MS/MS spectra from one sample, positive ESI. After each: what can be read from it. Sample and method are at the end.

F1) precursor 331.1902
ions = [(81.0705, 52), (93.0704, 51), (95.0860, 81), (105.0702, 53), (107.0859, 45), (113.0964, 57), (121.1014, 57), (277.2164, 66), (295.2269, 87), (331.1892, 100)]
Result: By mass alone: 121.1014 C9H13+, 113.0964 C7H13O+, 107.0859 C8H11+, 105.0702 C8H9+, 95.0860 C7H11+, 93.0704 C7H9+, 81.0705 C6H9+. No confident formula. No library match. Elutes at 542 s.

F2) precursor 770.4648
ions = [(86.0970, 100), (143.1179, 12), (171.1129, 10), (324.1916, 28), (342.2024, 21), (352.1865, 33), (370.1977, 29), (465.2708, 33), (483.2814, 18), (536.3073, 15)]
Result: By mass alone: 143.1179 C7H15N2O+, 86.0970 C5H12N+. No confident formula. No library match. Elutes at 515 s.

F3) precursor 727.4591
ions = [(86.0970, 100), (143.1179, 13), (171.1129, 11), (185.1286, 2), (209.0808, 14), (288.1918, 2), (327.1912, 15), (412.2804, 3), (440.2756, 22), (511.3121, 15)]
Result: By mass alone: 171.1129 C8H15N2O2+, 143.1179 C7H15N2O+, 86.0970 C5H12N+. No confident formula. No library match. Elutes at 522 s.

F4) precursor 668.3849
ions = [(81.0704, 46, "C6H9+"), (91.0394, 24, "C3H7O3+"), (95.0861, 51, "C7H11+"), (109.1013, 40, "C8H13+"), (121.1013, 36, "C9H13+"), (123.1169, 22, "C9H15+"), (133.1012, 25, "C10H13+"), (217.1950, 100, "C16H25+"), (235.2054, 96, "C16H27O+"), (309.2421, 35, "C19H33O3+")]
Result: Ion formula probably C31H58NO14+. Elutes at 567 s.

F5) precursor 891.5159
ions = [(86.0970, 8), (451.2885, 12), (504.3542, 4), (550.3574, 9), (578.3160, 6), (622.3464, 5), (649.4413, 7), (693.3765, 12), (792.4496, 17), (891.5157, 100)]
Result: By mass alone: 86.0970 C5H12N+. No confident formula. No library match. Elutes at 524 s.

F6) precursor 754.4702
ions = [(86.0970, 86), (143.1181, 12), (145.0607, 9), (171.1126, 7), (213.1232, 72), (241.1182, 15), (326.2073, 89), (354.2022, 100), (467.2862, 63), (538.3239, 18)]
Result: By mass alone: 145.0607 C5H9N2O3+, 143.1181 C7H15N2O+, 86.0970 C5H12N+. No confident formula. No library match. Elutes at 536 s.

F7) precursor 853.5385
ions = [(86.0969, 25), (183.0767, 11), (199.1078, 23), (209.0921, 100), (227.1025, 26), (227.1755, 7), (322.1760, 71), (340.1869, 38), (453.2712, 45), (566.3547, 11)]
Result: By mass alone: 86.0969 C5H12N+. No confident formula. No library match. Elutes at 536 s.

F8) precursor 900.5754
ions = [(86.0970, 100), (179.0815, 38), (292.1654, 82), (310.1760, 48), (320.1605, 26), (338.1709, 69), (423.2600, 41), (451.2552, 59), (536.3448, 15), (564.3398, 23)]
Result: By mass alone: 86.0970 C5H12N+. No confident formula. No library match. Elutes at 520 s.

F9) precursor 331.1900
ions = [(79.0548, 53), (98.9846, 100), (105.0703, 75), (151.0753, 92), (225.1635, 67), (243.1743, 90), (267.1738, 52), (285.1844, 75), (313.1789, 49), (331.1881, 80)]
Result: Losses from the precursor: CH2O2 to 285.1844, CH2O2 + H2O to 267.1738. By mass alone: 105.0703 C8H9+, 79.0548 C6H7+. No confident formula. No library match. Elutes at 553 s.

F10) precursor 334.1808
ions = [(103.0313, 2), (118.0420, 3), (162.0793, 4, "C6H13ClN3+ loss of C11H12N2"), (174.0792, 12, "C7H13ClN3+ loss of C10H12N2"), (194.1653, 2), (230.1418, 32, "C11H21ClN3+ loss of C6H4N2"), (242.1411, 3), (263.1636, 2), (298.2043, 100, "C17H24N5+ loss of HCl"), (334.1803, 38, "C17H25ClN5+ precursor")]
Result: C17H25ClN5+; most likely C17H24ClN5 as [M+H]+. No structure assigned. Estimated probability 0.72. Elutes at 541 s.

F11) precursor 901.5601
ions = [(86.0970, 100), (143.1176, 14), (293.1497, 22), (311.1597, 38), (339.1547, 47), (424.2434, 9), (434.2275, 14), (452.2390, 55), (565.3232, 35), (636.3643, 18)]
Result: By mass alone: 86.0970 C5H12N+. No confident formula. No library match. Elutes at 566 s.

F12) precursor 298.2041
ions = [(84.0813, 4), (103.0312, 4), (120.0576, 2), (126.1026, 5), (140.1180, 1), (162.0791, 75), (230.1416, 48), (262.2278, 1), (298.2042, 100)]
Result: Losses from the precursor: C5H8 to 230.1416. By mass alone: 126.1026 C6H12N3+. Formula candidates: C16H29ClN3+ 0.14. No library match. Elutes at 522 s.

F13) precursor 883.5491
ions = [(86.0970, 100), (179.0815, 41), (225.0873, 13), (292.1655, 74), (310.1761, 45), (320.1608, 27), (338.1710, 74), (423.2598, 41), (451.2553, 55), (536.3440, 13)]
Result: By mass alone: 86.0970 C5H12N+. No confident formula. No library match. Elutes at 521 s.

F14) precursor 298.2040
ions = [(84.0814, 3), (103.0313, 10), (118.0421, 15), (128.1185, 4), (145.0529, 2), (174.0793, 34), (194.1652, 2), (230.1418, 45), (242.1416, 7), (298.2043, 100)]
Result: Losses from the precursor: C4H8 to 242.1416, C5H8 to 230.1418. By mass alone: 128.1185 C6H14N3+, 84.0814 C5H10N+. Formula candidates: C16H29ClN3+ 0.15. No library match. Elutes at 510 s.

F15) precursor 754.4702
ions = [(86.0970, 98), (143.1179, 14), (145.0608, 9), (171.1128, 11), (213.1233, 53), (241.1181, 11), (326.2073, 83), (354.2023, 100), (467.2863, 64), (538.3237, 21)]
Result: By mass alone: 145.0608 C5H9N2O3+, 143.1179 C7H15N2O+, 86.0970 C5H12N+. No confident formula. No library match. Elutes at 527 s.

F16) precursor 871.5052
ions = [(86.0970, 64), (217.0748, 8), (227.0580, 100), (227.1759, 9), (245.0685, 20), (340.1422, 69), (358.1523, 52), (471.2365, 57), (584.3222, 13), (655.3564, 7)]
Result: By mass alone: 86.0970 C5H12N+. No confident formula. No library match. Elutes at 561 s.

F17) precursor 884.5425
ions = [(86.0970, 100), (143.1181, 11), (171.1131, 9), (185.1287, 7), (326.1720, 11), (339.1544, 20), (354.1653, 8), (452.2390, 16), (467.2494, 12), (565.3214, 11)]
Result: By mass alone: 171.1131 C8H15N2O2+, 143.1181 C7H15N2O+, 86.0970 C5H12N+. No confident formula. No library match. Elutes at 533 s.

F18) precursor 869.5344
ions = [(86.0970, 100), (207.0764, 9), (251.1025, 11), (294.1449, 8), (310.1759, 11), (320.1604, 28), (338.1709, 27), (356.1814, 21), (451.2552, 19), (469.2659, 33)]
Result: By mass alone: 86.0970 C5H12N+. No confident formula. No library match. Elutes at 524 s.

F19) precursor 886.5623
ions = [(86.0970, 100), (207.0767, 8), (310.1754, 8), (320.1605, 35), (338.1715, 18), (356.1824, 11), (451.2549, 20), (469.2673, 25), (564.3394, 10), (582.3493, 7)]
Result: By mass alone: 86.0970 C5H12N+. No confident formula. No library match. Elutes at 533 s.

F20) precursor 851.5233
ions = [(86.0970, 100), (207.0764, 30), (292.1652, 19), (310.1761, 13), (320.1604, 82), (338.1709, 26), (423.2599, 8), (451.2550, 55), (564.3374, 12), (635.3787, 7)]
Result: By mass alone: 86.0970 C5H12N+. No confident formula. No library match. Elutes at 526 s.

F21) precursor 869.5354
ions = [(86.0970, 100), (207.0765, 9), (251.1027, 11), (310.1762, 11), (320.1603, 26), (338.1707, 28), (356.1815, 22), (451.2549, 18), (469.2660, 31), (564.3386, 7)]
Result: By mass alone: 86.0970 C5H12N+. No confident formula. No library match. Elutes at 523 s.

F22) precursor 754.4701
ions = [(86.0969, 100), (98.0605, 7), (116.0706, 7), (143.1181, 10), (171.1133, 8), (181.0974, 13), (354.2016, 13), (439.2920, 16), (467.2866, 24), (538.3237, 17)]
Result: By mass alone: 171.1133 C8H15N2O2+, 143.1181 C7H15N2O+, 116.0706 C5H10NO2+, 98.0605 C5H8NO+, 86.0969 C5H12N+. No confident formula. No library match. Elutes at 553 s.

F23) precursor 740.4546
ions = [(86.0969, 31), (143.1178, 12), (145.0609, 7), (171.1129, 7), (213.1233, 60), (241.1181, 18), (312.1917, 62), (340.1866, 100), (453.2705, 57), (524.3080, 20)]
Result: By mass alone: 171.1129 C8H15N2O2+, 145.0609 C5H9N2O3+, 143.1178 C7H15N2O+, 86.0969 C5H12N+. No confident formula. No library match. Elutes at 510 s.

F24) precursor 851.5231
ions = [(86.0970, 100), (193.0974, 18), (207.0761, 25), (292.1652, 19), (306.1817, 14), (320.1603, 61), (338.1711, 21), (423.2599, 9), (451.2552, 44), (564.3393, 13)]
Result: By mass alone: 86.0970 C5H12N+. No confident formula. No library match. Elutes at 532 s.

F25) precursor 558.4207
ions = [(97.0653, 3), (99.0809, 4), (101.0966, 5, "C6H13O+"), (115.0756, 20, "C6H11O2+"), (117.0912, 100, "C6H13O2+"), (171.1379, 20, "C10H19O2+"), (175.1330, 39, "C9H19O3+"), (233.1745, 16, "C12H25O4+"), (291.2167, 4), (541.3915, 3)]
Result: [M+NH4]+ of C27H56O10; best candidate, uncertain: PPG (9), CC(O)COC(C)COC(C)COC(C)COC(C)COC(C)COC(C)COC(C)COC(C)CO. Estimated probability 0.66. Elutes at 509 s.
Chance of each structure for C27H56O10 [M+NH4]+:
  PPG (9), CC(O)COC(C)COC(C)COC(C)COC(C)COC(C)COC(C)COC(C)COC(C)CO (66%)
  something else (34%)

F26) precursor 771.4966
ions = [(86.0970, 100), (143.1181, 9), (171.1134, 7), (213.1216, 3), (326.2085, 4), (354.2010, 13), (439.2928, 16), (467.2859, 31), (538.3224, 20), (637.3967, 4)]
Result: By mass alone: 171.1134 C8H15N2O2+, 143.1181 C7H15N2O+, 86.0970 C5H12N+. No confident formula. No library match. Elutes at 552 s.

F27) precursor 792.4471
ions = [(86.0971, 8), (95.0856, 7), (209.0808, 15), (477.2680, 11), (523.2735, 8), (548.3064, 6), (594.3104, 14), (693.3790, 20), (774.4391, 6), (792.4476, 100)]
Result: Losses from the precursor: H2O to 774.4391. By mass alone: 95.0856 C7H11+, 86.0971 C5H12N+. No confident formula. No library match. Elutes at 531 s.

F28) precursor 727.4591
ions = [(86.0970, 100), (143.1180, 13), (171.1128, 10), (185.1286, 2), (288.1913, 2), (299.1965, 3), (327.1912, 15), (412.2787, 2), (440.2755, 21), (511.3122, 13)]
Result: By mass alone: 143.1180 C7H15N2O+, 86.0970 C5H12N+. Formula candidates: C34H67N2O14+ 0.10. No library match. Elutes at 515 s.

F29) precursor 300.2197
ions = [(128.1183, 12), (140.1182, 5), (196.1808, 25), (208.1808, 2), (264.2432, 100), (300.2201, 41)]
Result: Losses from the precursor: HCl to 264.2432. By mass alone: 128.1183 C6H14N3+. Formula candidates: C16H31ClN3+ 0.09. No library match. Elutes at 532 s.

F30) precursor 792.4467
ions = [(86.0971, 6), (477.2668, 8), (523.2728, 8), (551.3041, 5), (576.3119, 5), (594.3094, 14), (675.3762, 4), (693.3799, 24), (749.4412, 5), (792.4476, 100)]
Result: Losses from the precursor: HNCO to 749.4412. By mass alone: 86.0971 C5H12N+. No confident formula. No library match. Elutes at 517 s.

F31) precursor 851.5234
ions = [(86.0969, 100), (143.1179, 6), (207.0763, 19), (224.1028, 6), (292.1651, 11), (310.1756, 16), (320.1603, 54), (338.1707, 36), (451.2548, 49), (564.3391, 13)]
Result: By mass alone: 143.1179 C7H15N2O+, 86.0969 C5H12N+. No confident formula. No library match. Elutes at 559 s.

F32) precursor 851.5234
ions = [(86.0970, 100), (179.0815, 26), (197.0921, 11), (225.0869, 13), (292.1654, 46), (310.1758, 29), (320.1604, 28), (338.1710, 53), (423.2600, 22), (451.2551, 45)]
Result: By mass alone: 86.0970 C5H12N+. No confident formula. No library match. Elutes at 520 s.

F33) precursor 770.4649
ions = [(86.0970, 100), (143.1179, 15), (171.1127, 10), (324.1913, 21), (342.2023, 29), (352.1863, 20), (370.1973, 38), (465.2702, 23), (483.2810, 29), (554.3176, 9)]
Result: By mass alone: 143.1179 C7H15N2O+, 86.0970 C5H12N+. No confident formula. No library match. Elutes at 521 s.

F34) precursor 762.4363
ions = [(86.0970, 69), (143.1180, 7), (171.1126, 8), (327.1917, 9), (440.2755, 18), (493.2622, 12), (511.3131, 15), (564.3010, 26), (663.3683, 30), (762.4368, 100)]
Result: By mass alone: 143.1180 C7H15N2O+, 86.0970 C5H12N+. No confident formula. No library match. Elutes at 516 s.

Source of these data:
Source given for the study: environmental samples
Acquired on: Q Exactive
Preparation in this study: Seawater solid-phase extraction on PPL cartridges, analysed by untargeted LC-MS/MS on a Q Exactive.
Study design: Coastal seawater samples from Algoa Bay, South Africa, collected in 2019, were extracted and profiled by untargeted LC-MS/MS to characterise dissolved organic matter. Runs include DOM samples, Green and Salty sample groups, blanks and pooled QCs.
Extract: PPL solid-phase extraction
Material: coastal sea water DOM
Project: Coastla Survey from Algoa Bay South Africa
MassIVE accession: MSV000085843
